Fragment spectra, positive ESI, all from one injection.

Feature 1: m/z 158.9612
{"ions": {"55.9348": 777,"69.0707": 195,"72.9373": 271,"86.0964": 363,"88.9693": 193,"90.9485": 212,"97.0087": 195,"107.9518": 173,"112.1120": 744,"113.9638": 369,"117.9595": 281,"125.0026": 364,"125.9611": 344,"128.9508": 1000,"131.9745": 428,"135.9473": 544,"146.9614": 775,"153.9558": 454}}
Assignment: Probably not a sample metabolite as such: iron adduct ion, FeC3H5NO3+. (p = 0.97). Eluted at 4.6 min.

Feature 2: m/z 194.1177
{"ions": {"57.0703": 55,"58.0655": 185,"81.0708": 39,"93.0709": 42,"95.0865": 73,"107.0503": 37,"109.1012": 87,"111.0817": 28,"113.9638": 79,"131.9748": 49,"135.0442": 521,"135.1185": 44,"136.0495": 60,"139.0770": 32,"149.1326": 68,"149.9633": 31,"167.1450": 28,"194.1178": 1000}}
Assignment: Ion C11H16NO2+, likely [M]+ of C11H16NO2; structure open. (p = 0.78). Eluted at 4.6 min.
Peak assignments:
194.1178 = precursor
135.0442 = C8H7O2+
111.0817 = C7H11O+
109.1012 = C8H13+
107.0503 = C7H7O+
95.0865 = C7H11+
93.0709 = C7H9+
81.0708 = C6H9+
58.0655 = C3H8N+
57.0703 = C4H9+
Ranked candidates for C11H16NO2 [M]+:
(4-carboxyphenyl)methyl-trimethylazanium, C[N+](C)(C)Cc1ccc(C(=O)O)cc1: 0.46
not listed: 0.54

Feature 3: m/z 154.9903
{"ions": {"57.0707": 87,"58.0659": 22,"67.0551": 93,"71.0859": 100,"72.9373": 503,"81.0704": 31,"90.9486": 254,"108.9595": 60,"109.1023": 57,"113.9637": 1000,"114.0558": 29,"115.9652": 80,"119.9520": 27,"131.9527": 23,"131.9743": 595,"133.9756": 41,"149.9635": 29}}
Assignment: Likely inorganic or metal-containing ion. (p = 0.80). Eluted at 4.4 min.

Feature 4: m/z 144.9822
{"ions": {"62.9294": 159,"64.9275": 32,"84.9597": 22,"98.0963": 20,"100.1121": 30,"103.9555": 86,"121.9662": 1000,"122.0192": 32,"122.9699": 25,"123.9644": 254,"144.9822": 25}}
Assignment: Likely inorganic or metal-containing ion. (p = 0.80). Eluted at 4.7 min.

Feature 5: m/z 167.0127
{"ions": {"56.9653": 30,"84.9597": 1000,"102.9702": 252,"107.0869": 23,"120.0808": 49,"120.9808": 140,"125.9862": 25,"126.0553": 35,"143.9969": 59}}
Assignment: Likely inorganic or metal-containing ion. (p = 0.80). Eluted at 4.6 min.

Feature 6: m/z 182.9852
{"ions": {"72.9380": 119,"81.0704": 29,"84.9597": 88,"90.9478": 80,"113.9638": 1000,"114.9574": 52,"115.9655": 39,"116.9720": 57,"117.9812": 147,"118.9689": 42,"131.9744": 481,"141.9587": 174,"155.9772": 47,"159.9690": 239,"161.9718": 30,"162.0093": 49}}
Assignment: Likely inorganic or metal-containing ion. (p = 0.80). Eluted at 4.7 min.

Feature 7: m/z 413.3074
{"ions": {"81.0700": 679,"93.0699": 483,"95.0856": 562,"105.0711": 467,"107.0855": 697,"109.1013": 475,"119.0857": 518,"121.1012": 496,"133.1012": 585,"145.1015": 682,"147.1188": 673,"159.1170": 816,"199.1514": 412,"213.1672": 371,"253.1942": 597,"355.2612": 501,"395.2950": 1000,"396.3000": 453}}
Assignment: The ion is C27H41O3+. A better scan would help confirm this. (p = 0.96). Eluted at 4.3 min.
Peak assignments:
395.2950 = C27H39O2+
355.2612 = C24H35O2+
253.1942 = C19H25+
159.1170 = C12H15+
145.1015 = C11H13+
133.1012 = C10H13+
121.1012 = C9H13+
119.0857 = C9H11+
109.1013 = C8H13+
107.0855 = C8H11+
105.0711 = C8H9+
95.0856 = C7H11+
93.0699 = C7H9+
81.0700 = C6H9+
Ranked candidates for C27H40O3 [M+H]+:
Calcipotriol, C=C1C(=CC=C2CCCC3(C)C2CCC3C(C)C=CC(O)C2CC2)CC(O)CC1O: 0.18
CC1CCC(C(C)C2CCC3C4CCC5CC(=O)C=CC5(C)C4CCC23C)OC1=O: 0.03
not listed: 0.79

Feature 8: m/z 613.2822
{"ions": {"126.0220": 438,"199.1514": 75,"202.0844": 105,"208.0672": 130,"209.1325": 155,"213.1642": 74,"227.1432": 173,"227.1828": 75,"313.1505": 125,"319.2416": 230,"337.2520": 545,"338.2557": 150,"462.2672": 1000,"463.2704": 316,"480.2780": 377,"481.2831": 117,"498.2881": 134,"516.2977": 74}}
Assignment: [M+NH4]+ of C26H45NO10S2; a weak lead is 3-Sulfocholyltaurine, CC(CCC(=O)NCCS(=O)(=O)O)C1CCC2C3C(O)CC4CC(OS(=O)(=O)O)CCC4(C)C3CC(O)C12C or something close to it. Likely class: Steroids and steroid derivatives. (p = 0.52). Eluted at 4.6 min.
Peak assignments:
516.2977 = C26H46NO7S+
498.2881 = C23H48NO6S2+
227.1828 = C14H27S+
227.1432 = C16H19O+
213.1642 = C16H21+
199.1514 = C12H23S+
126.0220 = C2H8NO3S+
Ranked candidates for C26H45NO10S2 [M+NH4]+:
3-Sulfocholyltaurine, CC(CCC(=O)NCCS(=O)(=O)O)C1CCC2C3C(O)CC4CC(OS(=O)(=O)O)CCC4(C)C3CC(O)C12C: 0.28
CC(CCC(=O)NCCS(=O)(=O)O)C1CCC2C3C(OS(=O)(=O)O)CC4CC(O)CCC4(C)C3CC(O)C12C: 0.14
CC(CCC(=O)NCCS(=O)(=O)O)C1CCC2C3C(O)CC4CC(O)CCC4(C)C3CC(OS(=O)(=O)O)C12C (in silico): 0.03
not listed: 0.55

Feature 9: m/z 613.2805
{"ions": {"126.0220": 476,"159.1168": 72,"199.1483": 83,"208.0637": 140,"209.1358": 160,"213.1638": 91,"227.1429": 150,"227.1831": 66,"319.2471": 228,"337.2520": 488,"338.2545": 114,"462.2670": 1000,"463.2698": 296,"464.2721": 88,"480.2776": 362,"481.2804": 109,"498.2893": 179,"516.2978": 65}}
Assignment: [M+NH4]+ of C26H45NO10S2; a weak lead is 3-Sulfocholyltaurine, CC(CCC(=O)NCCS(=O)(=O)O)C1CCC2C3C(O)CC4CC(OS(=O)(=O)O)CCC4(C)C3CC(O)C12C or something close to it. Likely class: Steroids and steroid derivatives. (p = 0.52). Eluted at 4.3 min.
Peak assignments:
516.2978 = C26H46NO7S+
498.2893 = C23H48NO6S2+
227.1831 = C14H27S+
227.1429 = C16H19O+
213.1638 = C16H21+
209.1358 = C13H21S+
208.0637 = C7H14NO4S+
199.1483 = C15H19+
159.1168 = C12H15+
126.0220 = C2H8NO3S+
Ranked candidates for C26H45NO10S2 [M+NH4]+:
3-Sulfocholyltaurine, CC(CCC(=O)NCCS(=O)(=O)O)C1CCC2C3C(O)CC4CC(OS(=O)(=O)O)CCC4(C)C3CC(O)C12C: 0.28
CC(CCC(=O)NCCS(=O)(=O)O)C1CCC2C3C(OS(=O)(=O)O)CC4CC(O)CCC4(C)C3CC(O)C12C: 0.14
CC(CCC(=O)NCCS(=O)(=O)O)C1CCC2C3C(O)CC4CC(O)CCC4(C)C3CC(OS(=O)(=O)O)C12C (in silico): 0.03
not listed: 0.55

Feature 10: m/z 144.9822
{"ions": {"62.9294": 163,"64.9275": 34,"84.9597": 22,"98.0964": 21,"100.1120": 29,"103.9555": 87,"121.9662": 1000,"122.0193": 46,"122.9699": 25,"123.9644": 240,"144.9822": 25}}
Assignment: Likely inorganic or metal-containing ion. (p = 0.80). Eluted at 4.5 min.

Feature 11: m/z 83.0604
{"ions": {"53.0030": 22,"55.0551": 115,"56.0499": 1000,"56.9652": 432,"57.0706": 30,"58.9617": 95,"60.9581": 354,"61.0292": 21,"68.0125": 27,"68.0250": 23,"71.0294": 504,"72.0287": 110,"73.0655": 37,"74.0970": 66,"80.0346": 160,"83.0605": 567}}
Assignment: The ion is C4H7N2+. A better scan would help confirm this. Eluted at 4.7 min.

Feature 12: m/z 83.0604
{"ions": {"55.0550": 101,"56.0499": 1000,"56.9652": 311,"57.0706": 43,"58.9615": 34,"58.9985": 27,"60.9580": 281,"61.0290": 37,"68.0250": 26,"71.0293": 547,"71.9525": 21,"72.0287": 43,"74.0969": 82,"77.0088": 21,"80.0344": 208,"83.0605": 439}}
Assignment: The ion is C4H7N2+. A better scan would help confirm this. Eluted at 4.3 min.

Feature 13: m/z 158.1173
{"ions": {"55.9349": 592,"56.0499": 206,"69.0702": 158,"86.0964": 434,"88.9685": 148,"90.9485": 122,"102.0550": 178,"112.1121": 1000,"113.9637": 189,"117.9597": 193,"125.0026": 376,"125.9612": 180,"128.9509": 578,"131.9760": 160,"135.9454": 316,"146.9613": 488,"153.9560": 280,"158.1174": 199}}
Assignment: Ion C8H16NO2+, likely [M+H]+ of C8H15NO2; structure open. Much of the strong signal is not assigned to this ion. Eluted at 4.7 min.

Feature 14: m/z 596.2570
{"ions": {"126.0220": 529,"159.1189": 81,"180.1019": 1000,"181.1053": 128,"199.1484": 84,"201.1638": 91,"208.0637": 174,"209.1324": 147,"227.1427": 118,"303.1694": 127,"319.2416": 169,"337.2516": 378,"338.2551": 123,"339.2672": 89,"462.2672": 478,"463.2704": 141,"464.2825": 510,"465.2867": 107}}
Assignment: [M+H]+ of C26H45NO10S2; a weak lead is 3-Sulfocholyltaurine, CC(CCC(=O)NCCS(=O)(=O)O)C1CCC2C3C(O)CC4CC(OS(=O)(=O)O)CCC4(C)C3CC(O)C12C or something close to it. Likely class: Steroids and steroid derivatives. (p = 0.52). Eluted at 4.7 min.
Peak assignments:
464.2825 = C22H42NO9+
339.2672 = C24H35O+
337.2516 = C24H33O+
319.2416 = C24H31+
227.1427 = C16H19O+
209.1324 = C16H17+
208.0637 = C7H14NO4S+
201.1638 = C15H21+
199.1484 = C15H19+
180.1019 = C10H14NO2+
126.0220 = C2H8NO3S+
Ranked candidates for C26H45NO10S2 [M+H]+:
3-Sulfocholyltaurine, CC(CCC(=O)NCCS(=O)(=O)O)C1CCC2C3C(O)CC4CC(OS(=O)(=O)O)CCC4(C)C3CC(O)C12C: 0.17
CC(CCC(=O)NCCS(=O)(=O)O)C1CCC2C3C(OS(=O)(=O)O)CC4CC(O)CCC4(C)C3CC(O)C12C: 0.09
CC(CCC(=O)NCCS(=O)(=O)O)C1CCC2C3C(OS(=O)(=O)O)C(O)C4CC(O)CCC4(C)C3CCC12C: 0.05
not listed: 0.69

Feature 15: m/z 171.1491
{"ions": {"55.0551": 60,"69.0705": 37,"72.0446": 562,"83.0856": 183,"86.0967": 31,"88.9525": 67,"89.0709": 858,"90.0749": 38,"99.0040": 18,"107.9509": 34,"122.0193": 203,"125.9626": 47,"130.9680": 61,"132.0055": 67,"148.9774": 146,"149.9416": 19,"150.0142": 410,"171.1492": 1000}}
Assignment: [M+H]+ of C9H18N2O; best candidate, uncertain: 3-Cyclohexyl-1,1-dimethylurea, CN(C)C(=O)NC1CCCCC1. (p = 0.62). Eluted at 4.4 min.
Peak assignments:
171.1492 = precursor
89.0709 = C3H9N2O+
83.0856 = C6H11+
72.0446 = C3H6NO+
69.0705 = C5H9+
55.0551 = C4H7+
Ranked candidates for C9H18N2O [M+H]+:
3-Cyclohexyl-1,1-dimethylurea, CN(C)C(=O)NC1CCCCC1: 0.62
not listed: 0.38

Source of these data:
Organism or sample type: Mus musculus
Mass spectrometer: Q-Exactive
Preparation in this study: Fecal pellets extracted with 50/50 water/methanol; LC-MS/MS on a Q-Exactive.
Genotype: LDLR knockout
Latitude and longitude as deposited: 32.84 N, 117.26 W
Dose: 4 weeks
Material: feces
Setting: On counter
Time: collection 5
Cage: 12
Treatment: room air control
Medium: high-fat diet
Extract: 50/50 water/methanol
Study: Mouse Fecal Metabolites
MassIVE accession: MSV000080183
